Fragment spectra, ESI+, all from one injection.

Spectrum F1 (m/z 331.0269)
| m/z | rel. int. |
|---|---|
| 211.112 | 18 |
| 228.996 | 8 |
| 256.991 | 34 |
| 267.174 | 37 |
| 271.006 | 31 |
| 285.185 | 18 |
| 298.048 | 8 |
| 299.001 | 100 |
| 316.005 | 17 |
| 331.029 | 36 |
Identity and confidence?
Losses from the precursor: CH4O to 299.001, C2H4O2 to 271.006. Elutes at 4.0 min.

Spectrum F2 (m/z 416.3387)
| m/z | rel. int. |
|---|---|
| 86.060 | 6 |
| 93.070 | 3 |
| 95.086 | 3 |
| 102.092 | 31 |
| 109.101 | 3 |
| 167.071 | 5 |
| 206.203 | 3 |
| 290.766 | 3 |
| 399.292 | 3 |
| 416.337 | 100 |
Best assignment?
Tentative composition C23H46NO5+. This scan alone may not settle the call. Elutes at 4.0 min.

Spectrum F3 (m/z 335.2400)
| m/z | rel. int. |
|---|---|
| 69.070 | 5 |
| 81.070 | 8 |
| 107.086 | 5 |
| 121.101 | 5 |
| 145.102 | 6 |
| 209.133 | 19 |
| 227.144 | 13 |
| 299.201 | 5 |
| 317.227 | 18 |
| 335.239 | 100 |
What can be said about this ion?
Fragments with one fitting formula: 145.102 C11H13+, 107.086 C8H11+, 81.070 C6H9+. Elutes at 4.1 min.

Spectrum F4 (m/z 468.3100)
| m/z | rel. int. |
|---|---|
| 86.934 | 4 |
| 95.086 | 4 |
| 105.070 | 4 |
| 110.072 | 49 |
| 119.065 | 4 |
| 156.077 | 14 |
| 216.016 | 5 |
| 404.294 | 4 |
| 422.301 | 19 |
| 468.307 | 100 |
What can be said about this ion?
Fragments with one fitting formula: 156.077 C6H10N3O2+, 110.072 C5H8N3+, 95.086 C7H11+. Possible markers: 110.072 (histidine immonium). Elutes at 4.1 min.

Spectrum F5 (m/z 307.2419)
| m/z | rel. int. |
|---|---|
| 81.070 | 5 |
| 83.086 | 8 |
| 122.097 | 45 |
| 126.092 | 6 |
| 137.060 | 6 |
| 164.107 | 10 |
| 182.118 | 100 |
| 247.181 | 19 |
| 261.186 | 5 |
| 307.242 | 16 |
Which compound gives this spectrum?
Tentative composition C23H31+. Possibly formed in the source. Much of the strong signal is not assigned to this ion. Elutes at 4.1 min.

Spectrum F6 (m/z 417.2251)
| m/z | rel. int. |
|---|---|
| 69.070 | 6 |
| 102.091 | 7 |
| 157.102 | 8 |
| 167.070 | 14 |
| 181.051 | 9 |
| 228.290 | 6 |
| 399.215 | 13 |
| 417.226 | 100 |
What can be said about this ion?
Losses from the precursor: H2O to 399.215. Tentative composition C22H34NaO6+. Elutes at 4.1 min.

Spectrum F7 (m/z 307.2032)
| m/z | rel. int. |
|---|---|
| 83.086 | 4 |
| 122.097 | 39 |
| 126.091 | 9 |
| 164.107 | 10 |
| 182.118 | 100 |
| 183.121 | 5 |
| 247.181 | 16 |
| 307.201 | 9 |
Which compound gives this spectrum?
Fragment formulas: 247.181 C15H23N2O+, 182.118 C10H16NO2+, 164.107 C10H14NO+, 126.091 C7H12NO+, 122.097 C8H12N+, 83.086 C6H11+. Tentative composition C17H27N2O3+. Elutes at 4.1 min.

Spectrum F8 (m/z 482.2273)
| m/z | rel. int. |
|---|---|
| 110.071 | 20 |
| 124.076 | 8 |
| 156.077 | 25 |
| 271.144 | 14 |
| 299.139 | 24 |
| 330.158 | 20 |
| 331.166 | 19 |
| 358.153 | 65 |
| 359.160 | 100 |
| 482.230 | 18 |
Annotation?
Tentative composition C26H32N3O6+. This scan alone may not settle the call. Elutes at 4.1 min.

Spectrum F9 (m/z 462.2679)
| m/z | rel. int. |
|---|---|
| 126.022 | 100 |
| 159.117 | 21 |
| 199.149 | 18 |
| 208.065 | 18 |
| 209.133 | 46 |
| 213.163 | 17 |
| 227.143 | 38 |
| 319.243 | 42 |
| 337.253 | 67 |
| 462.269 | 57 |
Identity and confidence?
Tentative composition C26H40NO4S+. Elutes at 4.1 min.

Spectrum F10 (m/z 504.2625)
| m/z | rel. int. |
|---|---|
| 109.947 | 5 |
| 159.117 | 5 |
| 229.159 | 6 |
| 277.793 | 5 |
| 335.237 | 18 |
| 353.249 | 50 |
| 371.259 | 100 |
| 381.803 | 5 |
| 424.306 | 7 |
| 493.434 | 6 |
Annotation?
Composition C24H42NO8S+; not identified further. This scan alone may not settle the call. Elutes at 4.2 min.

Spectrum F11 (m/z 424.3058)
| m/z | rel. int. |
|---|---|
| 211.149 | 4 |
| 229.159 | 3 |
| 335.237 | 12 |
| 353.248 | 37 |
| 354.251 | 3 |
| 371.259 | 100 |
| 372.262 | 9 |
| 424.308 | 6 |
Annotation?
Likely 3-Dehydrocholic acid, CC(CCC(=O)O)C1CCC2C3C(O)CC4CC(=O)CCC4(C)C3CC(O)C12C or a close isomer (C24H38O5, [M+NH4]+). Elutes at 4.2 min.
Ranked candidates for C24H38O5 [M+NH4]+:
3-Dehydrocholic acid, CC(CCC(=O)O)C1CCC2C3C(O)CC4CC(=O)CCC4(C)C3CC(O)C12C: 39%
not listed: 61%

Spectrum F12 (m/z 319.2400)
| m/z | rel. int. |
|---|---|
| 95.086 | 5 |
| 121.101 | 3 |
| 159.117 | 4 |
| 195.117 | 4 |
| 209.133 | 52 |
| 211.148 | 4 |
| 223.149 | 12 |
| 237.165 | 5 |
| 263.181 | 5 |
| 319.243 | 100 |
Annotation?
Fragments with one fitting formula: 159.117 C12H15+, 121.101 C9H13+, 95.086 C7H11+. Elutes at 4.2 min.

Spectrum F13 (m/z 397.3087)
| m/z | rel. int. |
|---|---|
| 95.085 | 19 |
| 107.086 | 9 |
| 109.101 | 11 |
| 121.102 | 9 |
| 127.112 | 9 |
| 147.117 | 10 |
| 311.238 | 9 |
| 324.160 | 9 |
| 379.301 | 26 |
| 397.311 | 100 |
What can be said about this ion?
[M+H-2H2O]+ of C27H44O4; best candidate, uncertain: Calcitetrol, C=C1C(=CC=C2CCCC3(C)C2CCC3C(C)CCC(O)C(C)(C)O)CC(O)CC1O. This scan alone may not settle the call. Elutes at 4.2 min.
Ranked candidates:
Calcitetrol, C=C1C(=CC=C2CCCC3(C)C2CCC3C(C)CCC(O)C(C)(C)O)CC(O)CC1O as [M+H-2H2O]+: 53%
CC(CCC(=O)C(C)(C)O)C1CCC2C3=CC=C4CC(O)CCC4(C)C3CCC21C as [M+H-H2O]+: 6%
C=C1CCC(O)CC1=CC=C1CCCC2(C)C(C(C)CC=CC(C)(C)O)=CCC12 as [M+H]+: 3%
C=C1CCC(O)CC1=CC=C1CCCC2(C)C1CCC2C(C)C=CC(=O)C(C)C as [M+H]+: 3%
not listed: 35%

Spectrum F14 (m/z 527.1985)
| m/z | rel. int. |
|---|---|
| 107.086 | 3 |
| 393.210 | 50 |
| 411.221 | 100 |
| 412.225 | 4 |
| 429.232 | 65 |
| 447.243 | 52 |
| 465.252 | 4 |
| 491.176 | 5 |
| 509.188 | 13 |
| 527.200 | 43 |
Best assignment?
Losses from the precursor: H2O to 509.188, SO3 to 447.243. Tentative formulas, best first: C23H35N4O6S2+, score 0.09. Elutes at 4.3 min.

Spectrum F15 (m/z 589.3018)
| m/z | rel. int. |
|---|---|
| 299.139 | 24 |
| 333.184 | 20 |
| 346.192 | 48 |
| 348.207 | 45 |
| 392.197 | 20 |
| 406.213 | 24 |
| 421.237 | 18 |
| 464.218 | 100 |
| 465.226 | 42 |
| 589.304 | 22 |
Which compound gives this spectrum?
Ion C33H41N4O6+, likely [M+H]+ of C33H40N4O6; structure open. Elutes at 4.3 min.
Ranked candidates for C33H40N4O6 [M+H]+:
CC=C1C(=CC2=NC(=Cc3[nH]c(CC4NC(=O)C(CC)=C4C)c(C)c3CCC(=O)O)C(CCC(=O)O)=C2C)NC(=O)C1C (in silico): 10%
not listed: 90%

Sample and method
Organism or sample type: Mus musculus
MS platform: Q Exactive
Preparation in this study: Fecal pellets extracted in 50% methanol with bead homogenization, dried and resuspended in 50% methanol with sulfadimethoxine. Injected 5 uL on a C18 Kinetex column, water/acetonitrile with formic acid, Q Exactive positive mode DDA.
Time: day 62
Method: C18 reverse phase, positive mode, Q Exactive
Strain: C57BL/6N
Latitude and longitude as deposited: 40.10 N, 107.25 W
Setting: chronic disruption of rhythms
Material: feces
Social defeat: SHC
Treatment: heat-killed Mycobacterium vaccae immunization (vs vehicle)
Title: ONR Primary - Stool
Tags: GNPS, stool, sleep, metabolomics
